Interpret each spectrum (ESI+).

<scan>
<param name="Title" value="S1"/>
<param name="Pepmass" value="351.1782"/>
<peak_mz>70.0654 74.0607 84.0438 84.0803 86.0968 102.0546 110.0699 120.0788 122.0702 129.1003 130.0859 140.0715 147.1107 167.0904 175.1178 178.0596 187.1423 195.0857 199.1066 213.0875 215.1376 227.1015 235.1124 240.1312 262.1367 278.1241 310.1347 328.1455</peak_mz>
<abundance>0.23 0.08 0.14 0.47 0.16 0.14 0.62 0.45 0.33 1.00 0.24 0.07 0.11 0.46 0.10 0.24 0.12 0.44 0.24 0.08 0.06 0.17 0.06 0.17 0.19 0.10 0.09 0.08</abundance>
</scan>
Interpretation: Tentative composition C14H27N2O8+. The call may need more than this one scan. RT 188 s.

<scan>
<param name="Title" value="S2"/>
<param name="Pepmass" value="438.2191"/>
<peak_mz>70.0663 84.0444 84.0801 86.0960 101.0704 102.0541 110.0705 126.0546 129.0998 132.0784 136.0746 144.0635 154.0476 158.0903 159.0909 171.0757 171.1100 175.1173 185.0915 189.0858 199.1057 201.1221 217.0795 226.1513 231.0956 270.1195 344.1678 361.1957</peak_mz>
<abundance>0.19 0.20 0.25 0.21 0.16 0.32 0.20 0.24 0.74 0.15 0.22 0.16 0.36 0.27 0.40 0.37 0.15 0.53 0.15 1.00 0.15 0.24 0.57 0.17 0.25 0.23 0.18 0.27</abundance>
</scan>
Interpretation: Fragments with one fitting formula: 110.0705 C5H8N3+, 101.0704 C4H9N2O+, 86.0960 C5H12N+, 84.0801 C5H10N+, 84.0444 C4H6NO+. Formula: undetermined. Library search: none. RT 189 s.

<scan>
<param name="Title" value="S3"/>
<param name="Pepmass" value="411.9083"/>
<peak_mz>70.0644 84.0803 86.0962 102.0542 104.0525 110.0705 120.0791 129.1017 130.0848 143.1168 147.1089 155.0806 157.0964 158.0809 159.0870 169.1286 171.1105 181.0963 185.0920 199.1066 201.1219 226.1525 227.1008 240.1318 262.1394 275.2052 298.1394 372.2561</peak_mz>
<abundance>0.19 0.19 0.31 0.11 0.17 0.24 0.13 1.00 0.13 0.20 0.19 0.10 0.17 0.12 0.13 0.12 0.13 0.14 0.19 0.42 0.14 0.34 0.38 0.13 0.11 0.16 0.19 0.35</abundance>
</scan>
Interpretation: Fragments with one fitting formula: 102.0542 C4H8NO2+, 86.0962 C5H12N+, 84.0803 C5H10N+, 70.0644 C4H8N+. Formula: undetermined. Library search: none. RT 189 s.

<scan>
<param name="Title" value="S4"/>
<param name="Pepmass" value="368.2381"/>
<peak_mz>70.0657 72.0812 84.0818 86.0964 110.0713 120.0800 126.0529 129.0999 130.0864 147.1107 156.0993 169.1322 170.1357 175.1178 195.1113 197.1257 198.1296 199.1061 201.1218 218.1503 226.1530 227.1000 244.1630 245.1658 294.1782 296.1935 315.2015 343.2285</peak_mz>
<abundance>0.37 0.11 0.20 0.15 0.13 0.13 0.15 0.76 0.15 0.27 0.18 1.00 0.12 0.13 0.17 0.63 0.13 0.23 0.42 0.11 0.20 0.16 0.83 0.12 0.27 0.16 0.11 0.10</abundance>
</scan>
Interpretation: Fragments with one fitting formula: 110.0713 C5H8N3+, 86.0964 C5H12N+, 84.0818 C5H10N+, 72.0812 C4H10N+, 70.0657 C4H8N+. Formula: undetermined. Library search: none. RT 190 s.

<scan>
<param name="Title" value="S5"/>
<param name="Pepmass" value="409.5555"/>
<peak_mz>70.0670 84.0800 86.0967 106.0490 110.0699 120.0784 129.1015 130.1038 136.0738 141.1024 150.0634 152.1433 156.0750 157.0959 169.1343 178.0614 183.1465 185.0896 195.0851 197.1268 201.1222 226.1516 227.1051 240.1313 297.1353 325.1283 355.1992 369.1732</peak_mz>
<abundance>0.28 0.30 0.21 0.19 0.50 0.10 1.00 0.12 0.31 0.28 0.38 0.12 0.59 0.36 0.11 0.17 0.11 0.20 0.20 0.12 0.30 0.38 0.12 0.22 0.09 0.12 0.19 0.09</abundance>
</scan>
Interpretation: Fragments with one fitting formula: 169.1343 C9H17N2O+, 152.1433 C10H18N+, 86.0967 C5H12N+, 84.0800 C5H10N+. Formula: undetermined. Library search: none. RT 190 s.

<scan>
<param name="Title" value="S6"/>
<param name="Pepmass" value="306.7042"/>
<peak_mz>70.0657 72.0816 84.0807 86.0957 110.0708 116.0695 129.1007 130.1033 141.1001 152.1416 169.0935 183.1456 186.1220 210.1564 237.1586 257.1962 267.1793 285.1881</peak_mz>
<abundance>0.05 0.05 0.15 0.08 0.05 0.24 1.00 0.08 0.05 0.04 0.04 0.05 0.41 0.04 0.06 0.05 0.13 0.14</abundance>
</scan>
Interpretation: Fragments with one fitting formula: 86.0957 C5H12N+, 84.0807 C5H10N+, 72.0816 C4H10N+. Formula: undetermined. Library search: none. RT 192 s.

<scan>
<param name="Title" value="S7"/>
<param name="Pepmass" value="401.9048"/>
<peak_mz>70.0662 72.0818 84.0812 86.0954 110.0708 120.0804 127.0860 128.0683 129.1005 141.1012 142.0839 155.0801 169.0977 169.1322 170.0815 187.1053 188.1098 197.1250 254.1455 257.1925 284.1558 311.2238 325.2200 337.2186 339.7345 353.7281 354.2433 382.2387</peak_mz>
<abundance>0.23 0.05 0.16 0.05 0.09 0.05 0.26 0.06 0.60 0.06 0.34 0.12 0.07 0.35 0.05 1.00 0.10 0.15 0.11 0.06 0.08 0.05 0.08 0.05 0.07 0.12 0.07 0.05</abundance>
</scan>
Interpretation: Fragments with one fitting formula: 120.0804 C8H10N+, 110.0708 C5H8N3+, 84.0812 C5H10N+, 70.0662 C4H8N+. Formula: undetermined. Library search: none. RT 192 s.

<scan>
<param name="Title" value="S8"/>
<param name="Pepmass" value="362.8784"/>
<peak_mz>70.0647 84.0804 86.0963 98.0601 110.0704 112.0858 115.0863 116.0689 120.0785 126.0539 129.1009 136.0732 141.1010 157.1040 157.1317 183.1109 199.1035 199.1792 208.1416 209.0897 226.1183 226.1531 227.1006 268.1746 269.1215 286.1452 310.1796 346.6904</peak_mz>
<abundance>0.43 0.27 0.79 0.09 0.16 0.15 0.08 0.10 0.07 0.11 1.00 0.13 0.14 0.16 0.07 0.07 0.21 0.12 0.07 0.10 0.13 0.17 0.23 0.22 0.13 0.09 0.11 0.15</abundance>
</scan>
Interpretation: Fragments with one fitting formula: 115.0863 C5H11N2O+, 86.0963 C5H12N+, 84.0804 C5H10N+, 70.0647 C4H8N+. Formula: undetermined. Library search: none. RT 192 s.

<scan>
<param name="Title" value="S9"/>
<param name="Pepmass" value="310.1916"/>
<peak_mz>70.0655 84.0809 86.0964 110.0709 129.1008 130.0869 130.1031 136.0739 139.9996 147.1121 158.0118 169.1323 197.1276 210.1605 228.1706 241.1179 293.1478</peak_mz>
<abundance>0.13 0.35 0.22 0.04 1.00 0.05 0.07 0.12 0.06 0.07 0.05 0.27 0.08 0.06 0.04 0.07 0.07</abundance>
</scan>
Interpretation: Fragments with one fitting formula: 147.1121 C6H15N2O2+, 130.0869 C6H12NO2+, 86.0964 C5H12N+, 84.0809 C5H10N+, 70.0655 C4H8N+. Formula: undetermined. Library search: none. RT 194 s.

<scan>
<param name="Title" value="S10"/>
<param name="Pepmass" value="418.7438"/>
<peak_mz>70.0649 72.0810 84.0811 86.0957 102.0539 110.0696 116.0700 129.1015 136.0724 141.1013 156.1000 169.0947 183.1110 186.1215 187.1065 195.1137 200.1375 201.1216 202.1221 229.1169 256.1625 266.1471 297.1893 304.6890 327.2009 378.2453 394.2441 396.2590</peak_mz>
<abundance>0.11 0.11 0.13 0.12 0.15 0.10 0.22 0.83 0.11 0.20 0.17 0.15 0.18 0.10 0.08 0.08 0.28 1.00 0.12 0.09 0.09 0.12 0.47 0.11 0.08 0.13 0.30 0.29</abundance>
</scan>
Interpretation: Fragments with one fitting formula: 116.0700 C5H10NO2+, 86.0957 C5H12N+, 84.0811 C5H10N+, 72.0810 C4H10N+, 70.0649 C4H8N+. Formula: undetermined. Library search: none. RT 194 s.

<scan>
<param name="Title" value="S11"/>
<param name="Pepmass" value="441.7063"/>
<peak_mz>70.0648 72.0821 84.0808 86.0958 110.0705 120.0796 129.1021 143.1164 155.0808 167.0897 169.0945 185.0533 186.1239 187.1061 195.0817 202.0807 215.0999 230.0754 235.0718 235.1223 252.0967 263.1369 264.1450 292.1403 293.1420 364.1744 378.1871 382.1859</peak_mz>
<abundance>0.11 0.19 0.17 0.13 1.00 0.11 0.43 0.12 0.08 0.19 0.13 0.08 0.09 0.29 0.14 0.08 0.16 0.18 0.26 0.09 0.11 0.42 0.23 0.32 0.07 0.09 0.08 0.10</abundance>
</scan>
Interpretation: Fragments with one fitting formula: 110.0705 C5H8N3+, 86.0958 C5H12N+, 84.0808 C5H10N+, 70.0648 C4H8N+. Formula: undetermined. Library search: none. RT 195 s.

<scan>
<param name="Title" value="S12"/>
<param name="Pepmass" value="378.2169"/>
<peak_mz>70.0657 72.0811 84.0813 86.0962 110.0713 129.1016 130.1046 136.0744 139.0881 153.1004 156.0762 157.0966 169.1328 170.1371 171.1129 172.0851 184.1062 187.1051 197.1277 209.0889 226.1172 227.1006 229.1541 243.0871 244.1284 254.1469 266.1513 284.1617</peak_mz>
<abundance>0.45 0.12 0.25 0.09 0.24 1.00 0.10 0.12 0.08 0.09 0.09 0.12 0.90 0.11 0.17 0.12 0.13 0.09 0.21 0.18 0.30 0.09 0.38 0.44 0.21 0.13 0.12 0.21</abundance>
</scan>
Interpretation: Fragments with one fitting formula: 156.0762 C6H10N3O2+, 110.0713 C5H8N3+, 86.0962 C5H12N+, 84.0813 C5H10N+, 72.0811 C4H10N+, 70.0657 C4H8N+. Formula: undetermined. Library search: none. RT 197 s.

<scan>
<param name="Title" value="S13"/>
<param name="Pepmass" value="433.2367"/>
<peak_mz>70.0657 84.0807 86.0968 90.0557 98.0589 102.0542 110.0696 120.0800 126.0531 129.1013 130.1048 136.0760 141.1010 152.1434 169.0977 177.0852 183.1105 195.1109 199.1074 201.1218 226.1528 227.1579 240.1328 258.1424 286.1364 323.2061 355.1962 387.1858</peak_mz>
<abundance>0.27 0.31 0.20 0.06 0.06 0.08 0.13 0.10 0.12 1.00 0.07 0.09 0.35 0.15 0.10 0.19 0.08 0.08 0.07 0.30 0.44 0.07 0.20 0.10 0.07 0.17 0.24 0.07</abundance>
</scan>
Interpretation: Fragments with one fitting formula: 152.1434 C10H18N+, 136.0760 C8H10NO+, 102.0542 C4H8NO2+, 90.0557 C3H8NO2+, 86.0968 C5H12N+, 84.0807 C5H10N+, 70.0657 C4H8N+. Formula: undetermined. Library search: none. RT 198 s.

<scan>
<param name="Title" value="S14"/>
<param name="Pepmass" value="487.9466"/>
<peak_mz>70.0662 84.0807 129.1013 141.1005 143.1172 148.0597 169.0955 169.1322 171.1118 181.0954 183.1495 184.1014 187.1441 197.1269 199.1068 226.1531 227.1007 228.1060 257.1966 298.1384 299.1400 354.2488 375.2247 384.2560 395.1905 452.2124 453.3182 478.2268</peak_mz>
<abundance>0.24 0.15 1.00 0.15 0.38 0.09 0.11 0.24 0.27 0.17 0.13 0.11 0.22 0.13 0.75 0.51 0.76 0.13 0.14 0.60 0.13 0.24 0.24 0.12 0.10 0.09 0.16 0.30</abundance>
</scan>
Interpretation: Fragments with one fitting formula: 84.0807 C5H10N+, 70.0662 C4H8N+. Formula: undetermined. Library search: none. RT 198 s.

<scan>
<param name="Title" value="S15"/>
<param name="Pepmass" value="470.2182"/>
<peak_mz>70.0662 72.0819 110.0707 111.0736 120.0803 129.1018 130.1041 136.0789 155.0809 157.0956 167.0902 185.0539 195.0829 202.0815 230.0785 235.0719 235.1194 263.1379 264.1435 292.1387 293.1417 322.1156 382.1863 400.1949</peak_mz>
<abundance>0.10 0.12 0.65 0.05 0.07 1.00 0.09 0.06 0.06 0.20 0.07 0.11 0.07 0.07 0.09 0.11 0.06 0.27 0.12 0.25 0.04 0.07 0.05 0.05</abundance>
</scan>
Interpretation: Fragments with one fitting formula: 120.0803 C8H10N+, 110.0707 C5H8N3+. Formula: undetermined. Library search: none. RT 200 s.

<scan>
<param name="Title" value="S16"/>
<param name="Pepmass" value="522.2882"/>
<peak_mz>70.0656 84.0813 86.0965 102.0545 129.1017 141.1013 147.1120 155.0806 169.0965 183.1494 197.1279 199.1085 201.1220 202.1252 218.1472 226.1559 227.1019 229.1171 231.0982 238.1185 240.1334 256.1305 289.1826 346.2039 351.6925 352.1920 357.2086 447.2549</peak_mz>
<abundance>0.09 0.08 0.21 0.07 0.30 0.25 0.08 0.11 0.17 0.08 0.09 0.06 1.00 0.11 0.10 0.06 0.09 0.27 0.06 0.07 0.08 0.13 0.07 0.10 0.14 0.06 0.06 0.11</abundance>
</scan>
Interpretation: Mass differences fit C2H5NO2 to 447.2549. Fragments with one fitting formula: 102.0545 C4H8NO2+, 86.0965 C5H12N+, 84.0813 C5H10N+, 70.0656 C4H8N+. Formula: undetermined. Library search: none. RT 201 s.

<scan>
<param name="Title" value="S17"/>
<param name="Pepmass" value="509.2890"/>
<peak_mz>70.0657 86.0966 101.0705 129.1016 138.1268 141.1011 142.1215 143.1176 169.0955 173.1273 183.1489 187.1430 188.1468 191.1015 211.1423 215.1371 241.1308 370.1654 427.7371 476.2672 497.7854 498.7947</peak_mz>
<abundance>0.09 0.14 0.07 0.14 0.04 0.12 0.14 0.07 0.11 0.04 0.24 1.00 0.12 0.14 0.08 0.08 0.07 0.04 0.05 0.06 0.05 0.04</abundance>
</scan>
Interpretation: Fragments with one fitting formula: 101.0705 C4H9N2O+, 86.0966 C5H12N+, 70.0657 C4H8N+. Formula: undetermined. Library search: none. RT 203 s.

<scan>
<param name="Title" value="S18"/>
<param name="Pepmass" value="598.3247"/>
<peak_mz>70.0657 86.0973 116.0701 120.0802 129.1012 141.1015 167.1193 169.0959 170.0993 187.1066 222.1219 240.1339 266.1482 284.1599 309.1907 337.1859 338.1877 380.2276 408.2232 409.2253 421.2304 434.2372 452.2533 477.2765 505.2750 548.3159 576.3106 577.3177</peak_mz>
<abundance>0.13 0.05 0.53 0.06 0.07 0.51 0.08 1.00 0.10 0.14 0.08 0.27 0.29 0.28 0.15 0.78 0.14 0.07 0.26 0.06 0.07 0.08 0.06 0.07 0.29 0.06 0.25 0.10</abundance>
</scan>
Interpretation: Fragments with one fitting formula: 120.0802 C8H10N+, 116.0701 C5H10NO2+, 70.0657 C4H8N+. Formula: undetermined. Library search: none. RT 206 s.

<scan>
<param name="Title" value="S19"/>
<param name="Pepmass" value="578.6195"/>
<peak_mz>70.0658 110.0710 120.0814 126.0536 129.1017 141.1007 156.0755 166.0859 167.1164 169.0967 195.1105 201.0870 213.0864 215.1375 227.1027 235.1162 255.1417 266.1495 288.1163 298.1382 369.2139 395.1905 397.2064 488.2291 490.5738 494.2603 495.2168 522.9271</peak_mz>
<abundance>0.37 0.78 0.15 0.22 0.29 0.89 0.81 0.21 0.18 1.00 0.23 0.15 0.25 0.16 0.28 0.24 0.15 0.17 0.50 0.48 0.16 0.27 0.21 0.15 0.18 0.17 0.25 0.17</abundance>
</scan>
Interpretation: Fragments with one fitting formula: 120.0814 C8H10N+, 110.0710 C5H8N3+, 70.0658 C4H8N+. Formula: undetermined. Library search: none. RT 207 s.

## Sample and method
Source given for the study: food metagenome
Instrument: maXis
Study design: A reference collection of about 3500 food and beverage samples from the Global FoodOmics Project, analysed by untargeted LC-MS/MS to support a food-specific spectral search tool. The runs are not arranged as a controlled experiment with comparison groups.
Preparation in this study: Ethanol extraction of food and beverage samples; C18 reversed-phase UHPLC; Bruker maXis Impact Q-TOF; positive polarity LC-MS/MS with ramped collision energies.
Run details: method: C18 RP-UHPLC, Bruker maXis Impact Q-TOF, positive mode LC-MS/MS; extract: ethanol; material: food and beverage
Dataset: Global Foodomics dataset 3500
